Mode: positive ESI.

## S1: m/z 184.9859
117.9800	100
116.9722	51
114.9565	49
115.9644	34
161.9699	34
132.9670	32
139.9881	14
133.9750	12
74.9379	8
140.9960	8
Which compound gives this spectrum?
Reads as inorganic or metal-containing ion. Confidence 0.80. Retention time: 390 s.

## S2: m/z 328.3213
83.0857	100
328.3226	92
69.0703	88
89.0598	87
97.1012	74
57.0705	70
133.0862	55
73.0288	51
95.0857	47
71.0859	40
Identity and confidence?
C20H42NO2+; most likely C20H41NO2 as [M+H]+. No structure assigned. Confidence 0.77. Retention time: 327 s.
Fragment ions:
- m/z 57.0705 C4H9+
- m/z 69.0703 C5H9+
- m/z 71.0859 C5H11+
- m/z 73.0288 C3H5O2+
- m/z 83.0857 C6H11+
- m/z 95.0857 C7H11+
- m/z 97.1012 C7H13+
- m/z 328.3226 C20H42NO2+ (precursor)

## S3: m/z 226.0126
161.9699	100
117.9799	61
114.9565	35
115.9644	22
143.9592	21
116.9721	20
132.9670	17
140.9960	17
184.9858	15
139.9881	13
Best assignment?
Reads as inorganic or metal-containing ion. Confidence 0.80. Retention time: 378 s.

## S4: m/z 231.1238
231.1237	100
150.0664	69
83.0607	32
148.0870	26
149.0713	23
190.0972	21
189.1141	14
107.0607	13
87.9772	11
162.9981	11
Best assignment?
The ion is C12H15N4O+. This scan alone may not settle the call. Confidence 0.95. Retention time: 411 s.
Fragment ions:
- m/z 83.0607 C4H7N2+
- m/z 107.0607 C6H7N2+
- m/z 148.0870 C8H10N3+ loss of C4H5NO
- m/z 149.0713 C8H9N2O+ loss of C4H6N2
- m/z 150.0664 C7H8N3O+ loss of C5H7N
- m/z 189.1141 C10H13N4+ loss of C2H2O
- m/z 190.0972 C10H12N3O+ loss of C2H3N
- m/z 231.1237 C12H15N4O+ (precursor)

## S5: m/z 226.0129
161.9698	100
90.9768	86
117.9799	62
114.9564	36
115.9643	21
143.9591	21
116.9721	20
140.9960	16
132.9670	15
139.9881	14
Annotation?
Reads as inorganic or metal-containing ion. Confidence 0.80. Retention time: 398 s.

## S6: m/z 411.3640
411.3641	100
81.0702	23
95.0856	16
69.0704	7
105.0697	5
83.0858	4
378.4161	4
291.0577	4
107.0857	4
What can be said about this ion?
C29H47O+; most likely C29H46O as [M+H]+. No structure assigned. Confidence 0.70. Retention time: 376 s.
Ranked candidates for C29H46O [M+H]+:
- 4,4-Dimethylcholesta-8,14,24-trienol, CC(C)=CCCC(C)C1CC=C2C3=C(CCC21C)C1(C)CCC(O)C(C)(C)C1CC3 (0.30)
- Stigmasta-3,5-dien-7-one, CCC(CCC(C)C1CCC2C3C(=O)C=C4C=CCCC4(C)C3CCC12C)C(C)C (0.04)
- not listed (0.66)
Fragment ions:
- m/z 69.0704 C5H9+
- m/z 81.0702 C6H9+
- m/z 83.0858 C6H11+
- m/z 95.0856 C7H11+
- m/z 105.0697 C8H9+
- m/z 107.0857 C8H11+
- m/z 411.3641 C29H47O+ (precursor)

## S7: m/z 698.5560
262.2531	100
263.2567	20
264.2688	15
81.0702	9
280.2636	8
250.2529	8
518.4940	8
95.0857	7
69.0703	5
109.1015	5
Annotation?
Tentatively the lipid HexCer 34:2;O2 (C40H75NO8, [M+H]+). Confidence 0.66. Retention time: 353 s.
Fragment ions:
- m/z 69.0703 C5H9+
- m/z 81.0702 C6H9+
- m/z 95.0857 C7H11+
- m/z 109.1015 C8H13+
- m/z 250.2529 C17H32N+
- m/z 262.2531 C18H32N+
- m/z 264.2688 C18H34N+
- m/z 280.2636 C18H34NO+
- m/z 518.4940 C34H64NO2+

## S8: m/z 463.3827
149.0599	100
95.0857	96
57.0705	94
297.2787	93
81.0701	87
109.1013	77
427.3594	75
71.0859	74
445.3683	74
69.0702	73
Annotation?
By mass alone: 109.1013 C8H13+, 95.0857 C7H11+, 81.0701 C6H9+, 71.0859 C5H11+, 69.0702 C5H9+, 57.0705 C4H9+. Tentative formulas, best first: C26H55O4S+ (score 0.17, explains 95%). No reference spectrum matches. Retention time: 327 s.

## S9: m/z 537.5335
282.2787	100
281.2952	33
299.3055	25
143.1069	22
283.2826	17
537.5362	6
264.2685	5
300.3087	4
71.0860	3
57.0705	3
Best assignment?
Tentatively N-[2-(hexadecanoylamino)ethyl]hexadecanamide, CCCCCCCCCCCCCCCC(=O)NCCNC(=O)CCCCCCCCCCCCCCC or a related isomer (C34H68N2O2, [M+H]+). Likely class: Fatty Acyls. Confidence 0.66. Retention time: 338 s.
Ranked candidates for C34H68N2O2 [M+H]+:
- N-[2-(hexadecanoylamino)ethyl]hexadecanamide, CCCCCCCCCCCCCCCC(=O)NCCNC(=O)CCCCCCCCCCCCCCC (0.66)
- not listed (0.34)
Fragment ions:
- m/z 143.1069 C8H15O2+
- m/z 264.2685 C18H34N+
- m/z 281.2952 C18H37N2+
- m/z 282.2787 C18H36NO+
- m/z 299.3055 C18H39N2O+
- m/z 537.5362 C34H69N2O2+ (precursor)

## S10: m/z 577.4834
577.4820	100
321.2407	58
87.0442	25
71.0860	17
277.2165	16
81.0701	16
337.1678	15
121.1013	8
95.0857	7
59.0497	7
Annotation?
Best ion formula, uncertain: C36H65O5+. The call may need more than this one scan. Confidence 0.75. Retention time: 378 s.
Fragment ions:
- m/z 59.0497 C3H7O+
- m/z 71.0860 C5H11+
- m/z 81.0701 C6H9+
- m/z 87.0442 C4H7O2+
- m/z 95.0857 C7H11+
- m/z 121.1013 C9H13+
- m/z 277.2165 C18H29O2+
- m/z 577.4820 C36H65O5+ (precursor)

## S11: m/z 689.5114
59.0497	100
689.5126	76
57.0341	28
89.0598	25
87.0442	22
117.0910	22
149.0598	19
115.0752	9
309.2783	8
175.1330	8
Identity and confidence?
Tentative formulas, best first: C38H74O8P+ (score 0.68, explains 90%); C40H69N2O7+ (score 0.17, explains 87%). The first would be C38H73O8P as [M+H]+. Assuming C38H74O8P+: fragment formulas: 309.2783 C20H37O2+, 175.1330 C9H19O3+, 149.0598 C9H9O2+, 117.0910 C6H13O2+, 115.0752 C6H11O2+, 87.0442 C4H7O2+, 59.0497 C3H7O+, 57.0341 C3H5O+. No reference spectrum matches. Retention time: 418 s.

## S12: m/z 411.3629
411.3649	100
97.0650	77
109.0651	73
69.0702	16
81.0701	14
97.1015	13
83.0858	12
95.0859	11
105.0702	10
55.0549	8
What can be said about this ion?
[M+H]+ of C29H46O; best candidate, uncertain: Stigmasta-4,22-dien-3-one, CCC(C=CC(C)C1CCC2C3CCC4=CC(=O)CCC4(C)C3CCC12C)C(C)C. Likely class: Steroids and steroid derivatives. Confidence 0.54. Retention time: 388 s.
Ranked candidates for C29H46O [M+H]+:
- Stigmasta-4,22-dien-3-one, CCC(C=CC(C)C1CCC2C3CCC4=CC(=O)CCC4(C)C3CCC12C)C(C)C (0.54)
- not listed (0.46)
Fragment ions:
- m/z 55.0549 C4H7+
- m/z 69.0702 C5H9+
- m/z 81.0701 C6H9+
- m/z 83.0858 C6H11+
- m/z 95.0859 C7H11+
- m/z 97.0650 C6H9O+
- m/z 97.1015 C7H13+
- m/z 105.0702 C8H9+
- m/z 109.0651 C7H9O+
- m/z 411.3649 C29H47O+ (precursor)

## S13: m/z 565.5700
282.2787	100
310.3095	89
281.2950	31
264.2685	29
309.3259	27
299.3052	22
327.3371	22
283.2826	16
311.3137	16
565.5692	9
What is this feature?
Likely N-[2-(hexadecanoylamino)ethyl]octadecanamide, CCCCCCCCCCCCCCCCCC(=O)NCCNC(=O)CCCCCCCCCCCCCCC or a close isomer (C36H72N2O2, [M+H]+). Confidence 0.72. Retention time: 418 s.
Ranked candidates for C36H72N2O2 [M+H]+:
- N-[2-(hexadecanoylamino)ethyl]octadecanamide, CCCCCCCCCCCCCCCCCC(=O)NCCNC(=O)CCCCCCCCCCCCCCC (0.72)
- not listed (0.28)
Fragment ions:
- m/z 264.2685 C18H34N+
- m/z 281.2950 C18H37N2+
- m/z 282.2787 C18H36NO+
- m/z 299.3052 C18H39N2O+
- m/z 309.3259 C20H41N2+
- m/z 310.3095 C20H40NO+
- m/z 327.3371 C20H43N2O+
- m/z 565.5692 C36H73N2O2+ (precursor)

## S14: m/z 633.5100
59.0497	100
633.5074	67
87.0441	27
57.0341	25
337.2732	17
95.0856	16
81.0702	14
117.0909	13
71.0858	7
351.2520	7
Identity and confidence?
Tentative formulas, best first: C39H69O6+ (score 0.75, explains 93%). The first would be C39H68O6 as [M+H]+. Assuming C39H69O6+: assigned ions: 351.2520 C21H35O4+, 337.2732 C21H37O3+, 117.0909 C6H13O2+, 95.0856 C7H11+, 87.0441 C4H7O2+, 81.0702 C6H9+, 71.0858 C5H11+, 59.0497 C3H7O+, 57.0341 C3H5O+. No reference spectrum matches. Retention time: 420 s.

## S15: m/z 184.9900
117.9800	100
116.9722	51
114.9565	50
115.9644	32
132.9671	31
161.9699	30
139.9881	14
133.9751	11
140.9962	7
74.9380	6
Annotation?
Reads as inorganic or metal-containing ion. Confidence 0.80. Retention time: 355 s.

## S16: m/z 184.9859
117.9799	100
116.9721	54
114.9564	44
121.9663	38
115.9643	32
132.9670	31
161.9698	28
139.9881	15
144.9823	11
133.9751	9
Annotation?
Reads as inorganic or metal-containing ion. Confidence 0.80. Retention time: 427 s.

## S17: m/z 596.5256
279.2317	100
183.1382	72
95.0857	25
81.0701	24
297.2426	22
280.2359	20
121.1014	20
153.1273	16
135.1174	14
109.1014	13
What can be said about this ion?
C36H70NO5+; most likely C36H66O5 as [M+NH4]+. No structure assigned. Confidence 0.81. Retention time: 391 s.
Fragment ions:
- m/z 81.0701 C6H9+
- m/z 95.0857 C7H11+
- m/z 109.1014 C8H13+
- m/z 121.1014 C9H13+
- m/z 135.1174 C10H15+
- m/z 153.1273 C10H17O+
- m/z 183.1382 C11H19O2+
- m/z 279.2317 C18H31O2+
- m/z 297.2426 C18H33O3+

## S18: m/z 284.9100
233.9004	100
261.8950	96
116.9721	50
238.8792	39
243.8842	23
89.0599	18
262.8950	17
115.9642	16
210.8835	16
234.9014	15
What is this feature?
Reads as inorganic or metal-containing ion. Confidence 0.80. Retention time: 358 s.

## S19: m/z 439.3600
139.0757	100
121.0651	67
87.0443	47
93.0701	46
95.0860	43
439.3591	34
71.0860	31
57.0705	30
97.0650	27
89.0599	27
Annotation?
Best ion formula, uncertain: C30H47O2+. This scan alone may not settle the call. Confidence 0.77. Retention time: 353 s.
Fragment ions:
- m/z 57.0705 C4H9+
- m/z 71.0860 C5H11+
- m/z 87.0443 C4H7O2+
- m/z 93.0701 C7H9+
- m/z 95.0860 C7H11+
- m/z 97.0650 C6H9O+
- m/z 121.0651 C8H9O+
- m/z 139.0757 C8H11O2+
- m/z 439.3591 C30H47O2+ (precursor)

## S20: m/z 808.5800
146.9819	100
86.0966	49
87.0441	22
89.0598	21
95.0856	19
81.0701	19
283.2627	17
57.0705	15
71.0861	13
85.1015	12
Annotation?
C44H84NNaO8P+; most likely C44H84NO8P as [M+Na]+. No structure assigned. Likely class: Glycerophospholipids. This scan alone may not settle the call. Confidence 0.70. Retention time: 329 s.
Fragment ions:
- m/z 57.0705 C4H9+
- m/z 71.0861 C5H11+
- m/z 81.0701 C6H9+
- m/z 85.1015 C6H13+
- m/z 86.0966 C5H12N+
- m/z 87.0441 C4H7O2+
- m/z 95.0856 C7H11+
- m/z 146.9819 C2H5NaO4P+
- m/z 283.2627 C18H35O2+

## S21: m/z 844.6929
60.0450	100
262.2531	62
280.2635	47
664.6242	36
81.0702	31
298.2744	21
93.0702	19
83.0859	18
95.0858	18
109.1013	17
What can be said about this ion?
Tentatively the lipid HexCer 42:1;O4 (C48H93NO10, [M+H]+). Confidence 0.60. Retention time: 349 s.
Fragment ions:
- m/z 60.0450 C2H6NO+
- m/z 81.0702 C6H9+
- m/z 83.0859 C6H11+
- m/z 93.0702 C7H9+
- m/z 95.0858 C7H11+
- m/z 109.1013 C8H13+
- m/z 262.2531 C18H32N+
- m/z 280.2635 C18H34NO+
- m/z 298.2744 C18H36NO2+
- m/z 664.6242 C42H82NO4+

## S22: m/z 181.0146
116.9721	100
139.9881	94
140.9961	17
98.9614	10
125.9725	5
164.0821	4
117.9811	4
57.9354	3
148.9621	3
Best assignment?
Reads as inorganic or metal-containing ion. Confidence 0.80. Retention time: 363 s.

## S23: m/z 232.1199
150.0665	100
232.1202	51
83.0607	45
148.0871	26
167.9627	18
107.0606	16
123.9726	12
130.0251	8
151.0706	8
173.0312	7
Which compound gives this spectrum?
C11H14N5O+; most likely C11H13N5O as [M+H]+. No structure assigned. Confidence 0.84. Retention time: 362 s.
Fragment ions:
- m/z 83.0607 C4H7N2+
- m/z 107.0606 C6H7N2+
- m/z 148.0871 C8H10N3+ loss of C3H4N2O
- m/z 150.0665 C7H8N3O+ loss of C4H6N2
- m/z 232.1202 C11H14N5O+ (precursor)

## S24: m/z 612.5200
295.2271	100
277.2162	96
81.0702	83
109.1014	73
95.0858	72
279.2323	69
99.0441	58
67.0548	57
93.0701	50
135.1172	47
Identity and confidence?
Best ion formula, uncertain: C36H70NO6+. Confidence 0.56. Retention time: 353 s.
Fragment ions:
- m/z 67.0548 C5H7+
- m/z 81.0702 C6H9+
- m/z 93.0701 C7H9+
- m/z 95.0858 C7H11+
- m/z 99.0441 C5H7O2+
- m/z 109.1014 C8H13+
- m/z 135.1172 C10H15+
- m/z 277.2162 C18H29O2+
- m/z 279.2323 C18H31O2+
- m/z 295.2271 C18H31O3+

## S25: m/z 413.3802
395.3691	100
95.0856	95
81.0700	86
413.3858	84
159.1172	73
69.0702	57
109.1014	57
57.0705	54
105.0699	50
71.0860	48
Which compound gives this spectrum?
Mass differences fit H2O to 395.3691. By mass alone: 159.1172 C12H15+, 109.1014 C8H13+, 105.0699 C8H9+, 95.0856 C7H11+, 81.0700 C6H9+, 71.0860 C5H11+, 69.0702 C5H9+, 57.0705 C4H9+. No confident formula. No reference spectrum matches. Retention time: 332 s.

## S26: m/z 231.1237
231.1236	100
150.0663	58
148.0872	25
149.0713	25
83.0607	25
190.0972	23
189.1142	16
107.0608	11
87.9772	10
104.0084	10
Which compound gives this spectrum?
Best ion formula, uncertain: C12H15N4O+. The call may need more than this one scan. Confidence 0.81. Retention time: 421 s.
Fragment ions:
- m/z 83.0607 C4H7N2+
- m/z 107.0608 C6H7N2+
- m/z 148.0872 C8H10N3+ loss of C4H5NO
- m/z 149.0713 C8H9N2O+ loss of C4H6N2
- m/z 150.0663 C7H8N3O+ loss of C5H7N
- m/z 189.1142 C10H13N4+ loss of C2H2O
- m/z 190.0972 C10H12N3O+ loss of C2H3N
- m/z 231.1236 C12H15N4O+ (precursor)

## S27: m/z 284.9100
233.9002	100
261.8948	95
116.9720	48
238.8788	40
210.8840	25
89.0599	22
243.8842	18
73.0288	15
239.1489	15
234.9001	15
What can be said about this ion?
Reads as inorganic or metal-containing ion. Confidence 0.80. Retention time: 380 s.

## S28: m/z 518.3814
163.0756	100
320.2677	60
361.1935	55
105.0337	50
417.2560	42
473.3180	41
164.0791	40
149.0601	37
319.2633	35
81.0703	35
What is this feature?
By mass alone: 81.0703 C6H9+. No confident formula. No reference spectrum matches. Retention time: 342 s.

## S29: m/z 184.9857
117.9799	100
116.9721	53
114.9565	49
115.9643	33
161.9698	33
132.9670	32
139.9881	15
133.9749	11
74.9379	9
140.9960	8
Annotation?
Reads as inorganic or metal-containing ion. Confidence 0.80. Retention time: 366 s.

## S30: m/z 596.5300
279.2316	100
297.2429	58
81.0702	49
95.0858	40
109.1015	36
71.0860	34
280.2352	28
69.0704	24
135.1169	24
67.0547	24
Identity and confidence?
C36H70NO5+; most likely C36H66O5 as [M+NH4]+. No structure assigned. Confidence 0.75. Retention time: 380 s.
Fragment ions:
- m/z 67.0547 C5H7+
- m/z 69.0704 C5H9+
- m/z 71.0860 C5H11+
- m/z 81.0702 C6H9+
- m/z 95.0858 C7H11+
- m/z 109.1015 C8H13+
- m/z 135.1169 C10H15+
- m/z 279.2316 C18H31O2+
- m/z 297.2429 C18H33O3+

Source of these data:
Sample origin: Homo sapiens
Mass spectrometer: Q Exactive
Time: day 7
Method: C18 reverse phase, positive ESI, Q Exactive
Material: feces
Extract: ethanol-water (9:1)
